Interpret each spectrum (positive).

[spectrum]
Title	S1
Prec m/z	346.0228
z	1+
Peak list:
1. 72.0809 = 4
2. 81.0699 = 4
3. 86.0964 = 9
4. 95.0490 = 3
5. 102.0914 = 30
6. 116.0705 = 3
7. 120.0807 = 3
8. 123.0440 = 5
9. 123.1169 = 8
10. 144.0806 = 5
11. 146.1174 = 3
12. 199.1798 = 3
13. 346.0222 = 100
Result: Candidate ion formulas, none certain: C12H12NO9S+ (score 0.54, explains 78%). Assuming C12H12NO9S+: assigned ions: 144.0806 C10H10N+, 123.0440 C7H7O2+, 120.0807 C8H10N+, 95.0490 C6H7O+, 81.0699 C6H9+. Retention 1.2 min.

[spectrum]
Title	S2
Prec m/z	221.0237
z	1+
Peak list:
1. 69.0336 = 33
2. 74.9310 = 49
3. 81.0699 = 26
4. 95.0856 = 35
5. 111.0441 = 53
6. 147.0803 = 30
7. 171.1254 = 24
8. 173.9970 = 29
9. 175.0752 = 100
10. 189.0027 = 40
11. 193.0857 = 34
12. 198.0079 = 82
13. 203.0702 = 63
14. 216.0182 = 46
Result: Reads as calcium adduct ion (CaC5H12N3O2Cl+). Retention 1.1 min.

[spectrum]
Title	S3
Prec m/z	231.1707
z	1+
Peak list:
1. 57.0702 = 7 <C4H9+>
2. 72.0809 = 100 <C4H10N+>
3. 86.0964 = 17 <C5H12N+>
4. 114.0914 = 6 <C6H12NO+>
5. 126.0914 = 9 <C7H12NO+>
6. 128.1071 = 21 <C7H14NO+>
7. 151.0731 = 8
8. 172.0974 = 9 <C8H14NO3+ (C3H9N lost)>
9. 175.0751 = 9
10. 189.1031 = 12
11. 190.1072 = 12
12. 203.0695 = 11
13. 214.0526 = 12
14. 231.1736 = 10
Result: C11H23N2O3+; most likely C11H22N2O3 as [M+H]+. No structure assigned. Retention 1.4 min.

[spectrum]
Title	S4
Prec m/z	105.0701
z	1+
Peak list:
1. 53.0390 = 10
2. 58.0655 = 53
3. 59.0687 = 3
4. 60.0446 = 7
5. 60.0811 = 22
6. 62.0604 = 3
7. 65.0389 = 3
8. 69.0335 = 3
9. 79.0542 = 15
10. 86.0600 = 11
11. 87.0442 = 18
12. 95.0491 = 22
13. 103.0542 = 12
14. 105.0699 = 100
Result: Best ion formula, uncertain: C8H9+. Retention 1.4 min.

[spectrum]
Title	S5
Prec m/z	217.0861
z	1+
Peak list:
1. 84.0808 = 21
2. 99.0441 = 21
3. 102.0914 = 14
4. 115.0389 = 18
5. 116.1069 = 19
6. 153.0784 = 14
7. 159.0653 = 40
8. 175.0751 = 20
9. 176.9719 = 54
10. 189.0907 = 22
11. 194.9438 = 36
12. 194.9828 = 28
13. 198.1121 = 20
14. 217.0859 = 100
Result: Neutral losses: CO to 189.0907, C2H2O to 175.0751. By mass alone: 102.0914 C5H12NO+, 99.0441 C5H7O2+, 84.0808 C5H10N+. Retention 1.1 min.

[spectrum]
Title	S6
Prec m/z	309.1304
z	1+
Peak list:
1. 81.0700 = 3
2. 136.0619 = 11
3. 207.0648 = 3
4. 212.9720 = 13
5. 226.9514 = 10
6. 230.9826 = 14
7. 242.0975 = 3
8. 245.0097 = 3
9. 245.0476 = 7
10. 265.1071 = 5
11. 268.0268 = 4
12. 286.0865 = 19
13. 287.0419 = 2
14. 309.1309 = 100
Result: Best ion formula, uncertain: C14H22NaO6+. A better scan would help confirm this. Retention 1.2 min.

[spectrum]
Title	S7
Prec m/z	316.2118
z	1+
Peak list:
1. 57.0702 = 2
2. 84.0808 = 3 <C5H10N+>
3. 85.0648 = 5 <C5H9O+>
4. 99.0441 = 2
5. 102.0914 = 10 <C5H12NO+>
6. 115.0390 = 3 <C5H7O3+>
7. 116.0707 = 2
8. 123.1169 = 5 <C9H15+>
9. 144.0656 = 2
10. 159.0652 = 14 <C7H11O4+>
11. 176.0918 = 20 <C7H14NO4+>
12. 216.1232 = 71 <C10H18NO4+>
13. 217.1266 = 5
14. 316.2118 = 100 <precursor>
Result: Tentatively COC(=O)CCC(=O)OCCN1C(C)(C)CC(O)CC1(C)C (C16H29NO5, [M+H]+). Retention 1.2 min.
Possible structures for C16H29NO5 [M+H]+ (probability): 0.66 COC(=O)CCC(=O)OCCN1C(C)(C)CC(O)CC1(C)C; 0.06 C=C(CC(=O)OC)OOCCN1C(C)(C)CC(O)CC1(C)C; 0.03 COC(=O)CCC(=O)OCCN1C(C)(C)CCC(O)C1(C)C; 0.25 something else

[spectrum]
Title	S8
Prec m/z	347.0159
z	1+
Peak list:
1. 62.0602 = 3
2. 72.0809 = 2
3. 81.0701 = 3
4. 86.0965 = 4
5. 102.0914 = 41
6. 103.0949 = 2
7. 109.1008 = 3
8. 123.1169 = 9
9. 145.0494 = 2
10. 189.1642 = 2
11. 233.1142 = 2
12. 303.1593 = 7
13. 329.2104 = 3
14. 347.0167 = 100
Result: By mass alone: 123.1169 C9H15+, 109.1008 C8H13+, 102.0914 C5H12NO+, 86.0965 C5H12N+, 81.0701 C6H9+, 72.0809 C4H10N+, 62.0602 C2H8NO+. Candidate ion formulas, none certain: C13H17BrClN2O2+ (score 0.12, explains 66%). Retention 1.2 min.

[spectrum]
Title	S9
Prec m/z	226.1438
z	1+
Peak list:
1. 93.0699 = 8 <C7H9+>
2. 95.0855 = 8 <C7H11+>
3. 139.0755 = 8 <C8H11O2+ (C4H9NO lost)>
4. 161.9697 = 10
5. 163.0736 = 22
6. 163.1114 = 7 <C11H15O+ (CH5NO2 lost)>
7. 165.0887 = 18
8. 167.0701 = 10 <C9H11O3+ (C3H9N lost)>
9. 180.0651 = 8
10. 180.1018 = 11 <C10H14NO2+ (C2H6O lost)>
11. 181.0859 = 100 <C10H13O3+ (C2H7N lost)>
12. 184.0970 = 21 <C9H14NO3+ (C3H6 lost)>
13. 195.0991 = 13
14. 226.1405 = 8
Result: Best ion formula, uncertain: C12H20NO3+. Retention 1.1 min.

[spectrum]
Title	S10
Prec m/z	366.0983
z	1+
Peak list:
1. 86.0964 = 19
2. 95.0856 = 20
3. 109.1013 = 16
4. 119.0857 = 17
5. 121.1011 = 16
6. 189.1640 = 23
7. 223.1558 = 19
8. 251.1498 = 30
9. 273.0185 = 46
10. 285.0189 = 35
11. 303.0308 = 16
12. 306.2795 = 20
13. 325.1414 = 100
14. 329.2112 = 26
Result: By mass alone: 119.0857 C9H11+, 109.1013 C8H13+, 95.0856 C7H11+, 86.0964 C5H12N+. Retention 1.1 min.

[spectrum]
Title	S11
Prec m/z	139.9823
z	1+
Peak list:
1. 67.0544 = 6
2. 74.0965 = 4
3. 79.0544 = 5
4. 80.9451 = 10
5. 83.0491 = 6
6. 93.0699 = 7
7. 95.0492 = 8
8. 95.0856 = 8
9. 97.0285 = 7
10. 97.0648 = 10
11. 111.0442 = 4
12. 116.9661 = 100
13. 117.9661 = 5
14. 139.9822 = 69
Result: Unknown. Retention 1.4 min.

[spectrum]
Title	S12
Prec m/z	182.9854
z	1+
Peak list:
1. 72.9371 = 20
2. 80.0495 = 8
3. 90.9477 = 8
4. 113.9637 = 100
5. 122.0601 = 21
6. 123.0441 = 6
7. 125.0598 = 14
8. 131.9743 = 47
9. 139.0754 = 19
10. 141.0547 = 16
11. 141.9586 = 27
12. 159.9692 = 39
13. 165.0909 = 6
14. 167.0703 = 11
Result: Reads as iron adduct ion (FeC5H7N2O2+). A better scan would help confirm this. Retention 1.1 min.

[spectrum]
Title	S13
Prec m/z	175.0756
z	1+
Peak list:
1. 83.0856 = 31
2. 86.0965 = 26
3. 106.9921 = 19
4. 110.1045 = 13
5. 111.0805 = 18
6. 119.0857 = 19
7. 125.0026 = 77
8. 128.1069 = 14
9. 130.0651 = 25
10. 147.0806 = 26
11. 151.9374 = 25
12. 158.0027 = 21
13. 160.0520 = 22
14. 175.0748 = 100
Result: Neutral losses: CO to 147.0806. By mass alone: 130.0651 C9H8N+, 128.1069 C7H14NO+, 119.0857 C9H11+, 111.0805 C7H11O+, 86.0965 C5H12N+. Retention 1.2 min.

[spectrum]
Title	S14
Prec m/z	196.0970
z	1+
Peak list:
1. 81.0699 = 6 <C6H9+>
2. 108.0444 = 8 <C6H6NO+ (C4H8O2 lost)>
3. 109.0648 = 7 <C7H9O+ (C3H5NO2 lost)>
4. 110.0601 = 40 <C6H8NO+ (C4H6O2 lost)>
5. 113.9637 = 5
6. 136.0394 = 91 <C7H6NO2+ (C3H8O lost)>
7. 137.0597 = 14 <C8H9O2+ (C2H5NO lost)>
8. 150.0913 = 5 <C9H12NO+ (CH2O2 lost)>
9. 154.0499 = 7 <C7H8NO3+ (C3H6 lost)>
10. 160.0393 = 7
11. 178.0499 = 100
12. 178.0856 = 18 <C10H12NO2+ (H2O lost)>
13. 179.0532 = 6
14. 196.0969 = 68 <precursor>
Result: Composition C10H14NO3+; not identified further. Retention 1.3 min.

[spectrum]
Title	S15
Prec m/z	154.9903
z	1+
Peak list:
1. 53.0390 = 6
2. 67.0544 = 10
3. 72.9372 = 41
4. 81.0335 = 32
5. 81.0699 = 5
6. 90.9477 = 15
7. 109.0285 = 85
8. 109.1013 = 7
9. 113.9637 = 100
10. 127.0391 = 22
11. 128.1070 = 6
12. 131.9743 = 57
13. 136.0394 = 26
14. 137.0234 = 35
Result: Reads as iron adduct ion (FeC4H7N2O+). Retention 1.1 min.

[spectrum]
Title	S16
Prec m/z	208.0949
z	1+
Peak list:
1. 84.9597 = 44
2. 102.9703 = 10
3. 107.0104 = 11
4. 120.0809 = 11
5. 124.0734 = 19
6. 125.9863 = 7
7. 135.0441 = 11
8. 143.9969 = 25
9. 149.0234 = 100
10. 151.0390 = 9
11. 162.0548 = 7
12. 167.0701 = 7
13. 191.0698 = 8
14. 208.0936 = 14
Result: Best ion formula, uncertain: C9H15NNaO3+. This ion alone may not settle the call. Some main peaks are unassigned, so the spectrum may be mixed. Retention 1.4 min.

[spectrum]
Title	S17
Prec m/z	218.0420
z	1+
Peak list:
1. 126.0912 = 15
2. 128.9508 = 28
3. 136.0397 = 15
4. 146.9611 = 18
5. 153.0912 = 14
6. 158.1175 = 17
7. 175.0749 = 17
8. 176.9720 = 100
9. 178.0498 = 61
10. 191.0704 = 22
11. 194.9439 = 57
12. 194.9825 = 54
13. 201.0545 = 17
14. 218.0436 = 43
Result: C9H9NNaO4+; most likely C9H9NO4 as [M+Na]+. No structure assigned. Some main peaks are unassigned, so the spectrum may be mixed. Retention 1.2 min.

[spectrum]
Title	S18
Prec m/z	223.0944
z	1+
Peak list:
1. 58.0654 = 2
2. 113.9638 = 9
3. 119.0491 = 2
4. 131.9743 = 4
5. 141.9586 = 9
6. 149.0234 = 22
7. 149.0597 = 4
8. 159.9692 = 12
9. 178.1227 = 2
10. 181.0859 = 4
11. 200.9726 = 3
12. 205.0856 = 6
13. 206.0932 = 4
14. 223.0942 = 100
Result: Composition C10H16NaO4+; not identified further. This ion alone may not settle the call. Retention 1.4 min.

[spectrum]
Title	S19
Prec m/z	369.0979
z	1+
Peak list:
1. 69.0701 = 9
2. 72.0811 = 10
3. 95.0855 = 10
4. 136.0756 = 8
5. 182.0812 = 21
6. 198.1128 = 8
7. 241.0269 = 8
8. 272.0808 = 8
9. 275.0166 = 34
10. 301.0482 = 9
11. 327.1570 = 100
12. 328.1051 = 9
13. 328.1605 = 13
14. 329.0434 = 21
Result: By mass alone: 136.0756 C8H10NO+, 95.0855 C7H11+, 72.0811 C4H10N+, 69.0701 C5H9+. Retention 1.1 min.

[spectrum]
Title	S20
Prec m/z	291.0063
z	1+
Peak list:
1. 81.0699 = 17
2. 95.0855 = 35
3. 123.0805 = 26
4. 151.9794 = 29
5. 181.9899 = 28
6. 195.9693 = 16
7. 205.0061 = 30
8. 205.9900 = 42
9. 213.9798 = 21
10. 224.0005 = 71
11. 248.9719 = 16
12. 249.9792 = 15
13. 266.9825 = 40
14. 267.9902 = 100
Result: Reads as iron adduct ion (FeC11H11N2O4+). A better scan would help confirm this. Retention 1.3 min.

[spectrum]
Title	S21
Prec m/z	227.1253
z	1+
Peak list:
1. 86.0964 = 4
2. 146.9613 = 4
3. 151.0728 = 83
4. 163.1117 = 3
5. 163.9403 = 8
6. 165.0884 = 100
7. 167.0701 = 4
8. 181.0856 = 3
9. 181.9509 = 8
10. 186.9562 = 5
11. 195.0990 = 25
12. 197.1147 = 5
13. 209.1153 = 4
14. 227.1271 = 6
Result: Neutral losses: CH4O to 195.0990. Candidate ion formulas, none certain: C10H20NaO4+ (score 0.19, explains 63%). Retention 1.3 min.

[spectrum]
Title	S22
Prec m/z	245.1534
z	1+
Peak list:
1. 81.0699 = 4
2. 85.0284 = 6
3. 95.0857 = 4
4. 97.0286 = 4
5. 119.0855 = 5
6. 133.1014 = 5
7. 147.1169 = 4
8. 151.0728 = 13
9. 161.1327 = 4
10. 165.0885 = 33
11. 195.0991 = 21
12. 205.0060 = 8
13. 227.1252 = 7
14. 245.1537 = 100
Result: Best ion formula, uncertain: C16H21O2+. The call may need more than this one scan. Retention 1.2 min.

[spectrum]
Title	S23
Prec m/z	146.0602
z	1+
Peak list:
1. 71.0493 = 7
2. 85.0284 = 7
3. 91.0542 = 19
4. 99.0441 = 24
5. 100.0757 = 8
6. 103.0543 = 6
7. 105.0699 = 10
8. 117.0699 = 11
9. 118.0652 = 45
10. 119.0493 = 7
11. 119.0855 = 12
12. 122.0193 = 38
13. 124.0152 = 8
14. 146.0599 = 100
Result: Best ion formula, uncertain: C9H8NO+. Retention 1.4 min.

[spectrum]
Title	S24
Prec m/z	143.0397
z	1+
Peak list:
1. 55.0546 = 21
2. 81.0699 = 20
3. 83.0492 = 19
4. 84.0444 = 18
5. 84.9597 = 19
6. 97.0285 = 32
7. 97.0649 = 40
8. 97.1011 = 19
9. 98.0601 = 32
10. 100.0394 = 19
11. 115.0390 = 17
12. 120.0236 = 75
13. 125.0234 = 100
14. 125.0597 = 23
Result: By mass alone: 98.0601 C5H8NO+, 97.0649 C6H9O+, 84.0444 C4H6NO+, 83.0492 C5H7O+, 81.0699 C6H9+. Retention 1.3 min.

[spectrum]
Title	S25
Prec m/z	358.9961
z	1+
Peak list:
1. 70.0652 = 23 <C4H8N+>
2. 86.0964 = 100 <C5H12N+>
3. 95.0855 = 14 <C7H11+>
4. 109.1013 = 13 <C8H13+>
5. 116.0707 = 90 <C5H10NO2+>
6. 129.1021 = 13 <C6H13N2O+>
7. 214.1075 = 13
8. 215.1397 = 24
9. 243.1344 = 12
10. 261.0752 = 15
11. 272.0809 = 82
12. 299.1623 = 13
13. 305.0648 = 36
14. 358.9955 = 56 <precursor>
Result: C12H14Cl2KN2O4+; most likely C12H14Cl2N2O4 as [M+K]+. No structure assigned. This ion alone may not settle the call. Retention 1.1 min.

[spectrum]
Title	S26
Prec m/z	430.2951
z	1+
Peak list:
1. 161.1325 = 13 <C12H17+>
2. 170.1177 = 34 <C9H16NO2+>
3. 182.1175 = 27 <C10H16NO2+>
4. 214.1074 = 100 <C10H16NO4+>
5. 226.0383 = 15
6. 271.2066 = 14 <C19H27O+>
7. 272.0808 = 80
8. 290.0906 = 22
9. 340.2271 = 18 <C22H30NO2+ (C4H10O2 lost)>
10. 358.2375 = 17 <C22H32NO3+ (C4H8O lost)>
11. 394.2740 = 18 <C26H36NO2+ (2 H2O lost)>
12. 412.2842 = 69 <C26H38NO3+ (H2O lost)>
13. 413.2845 = 15
14. 430.2949 = 23 <precursor>
Result: [M+H]+ of C26H39NO4; a weak lead is CCC(C)c1c(O)c(C(=O)C2C3C(C)CC(C)CC3C=CC2C2(C)OC2C)c(O)n1C or something close to it. Retention 1.2 min.
Possible structures for C26H39NO4 [M+H]+ (probability): 0.36 CCC(C)c1c(O)c(C(=O)C2C3C(C)CC(C)CC3C=CC2C2(C)OC2C)c(O)n1C; 0.08 C=C(C(C)O)C1C=CC2CC(C)CC(C)C2C1C(O)=C1C(=O)C(C(C)CC)N(C)C1=O; 0.04 CC1=CC2CC(C)CC(C)C2C(C(=O)C2=C(O)C(C(C)C)N(C)C2=O)C1C1(C)OC1C; 0.52 something else

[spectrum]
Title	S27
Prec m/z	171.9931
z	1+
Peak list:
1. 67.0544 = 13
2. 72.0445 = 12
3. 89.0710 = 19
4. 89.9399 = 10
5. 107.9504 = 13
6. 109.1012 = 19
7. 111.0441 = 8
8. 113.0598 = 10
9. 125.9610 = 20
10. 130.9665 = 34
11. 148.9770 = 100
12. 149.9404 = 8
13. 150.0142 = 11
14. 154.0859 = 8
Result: Likely inorganic or metal-containing ion. Retention 1.2 min.

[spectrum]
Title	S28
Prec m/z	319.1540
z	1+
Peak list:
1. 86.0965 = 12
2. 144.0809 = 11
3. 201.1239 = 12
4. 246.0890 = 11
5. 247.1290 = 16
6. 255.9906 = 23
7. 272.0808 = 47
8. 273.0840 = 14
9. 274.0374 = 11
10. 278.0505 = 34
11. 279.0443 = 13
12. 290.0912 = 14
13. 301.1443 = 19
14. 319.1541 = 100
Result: Neutral losses: H2O to 301.1443. By mass alone: 144.0809 C10H10N+, 86.0965 C5H12N+. Retention 1.1 min.

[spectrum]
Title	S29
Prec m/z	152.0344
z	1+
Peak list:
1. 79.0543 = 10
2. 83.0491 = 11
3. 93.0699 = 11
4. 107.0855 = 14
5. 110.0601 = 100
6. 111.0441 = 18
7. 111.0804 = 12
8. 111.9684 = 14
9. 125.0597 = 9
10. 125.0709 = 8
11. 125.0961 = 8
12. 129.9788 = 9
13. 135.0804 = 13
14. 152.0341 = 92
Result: Best ion formula, uncertain: C7H6NO3+. This ion alone may not settle the call. Some main peaks are unassigned, so the spectrum may be mixed. Retention 1.0 min.

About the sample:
Organism: Alternaria
Acquired on: Q Exactive
Preparation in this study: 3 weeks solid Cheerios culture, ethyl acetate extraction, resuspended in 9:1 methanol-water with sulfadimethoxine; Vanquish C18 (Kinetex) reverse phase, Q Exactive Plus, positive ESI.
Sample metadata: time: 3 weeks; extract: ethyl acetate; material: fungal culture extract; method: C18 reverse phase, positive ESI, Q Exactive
Study: Chemical and Genetic Fungal Diversity
